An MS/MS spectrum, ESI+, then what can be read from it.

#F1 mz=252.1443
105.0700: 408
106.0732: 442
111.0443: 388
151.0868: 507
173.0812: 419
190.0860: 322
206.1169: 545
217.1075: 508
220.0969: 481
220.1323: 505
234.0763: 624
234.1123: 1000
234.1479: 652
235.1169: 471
Small ions: 151.0868 C8H11N2O+. RT 3.5 min.

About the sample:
Source given for the study: environmental samples
Instrument: Q Exactive
Preparation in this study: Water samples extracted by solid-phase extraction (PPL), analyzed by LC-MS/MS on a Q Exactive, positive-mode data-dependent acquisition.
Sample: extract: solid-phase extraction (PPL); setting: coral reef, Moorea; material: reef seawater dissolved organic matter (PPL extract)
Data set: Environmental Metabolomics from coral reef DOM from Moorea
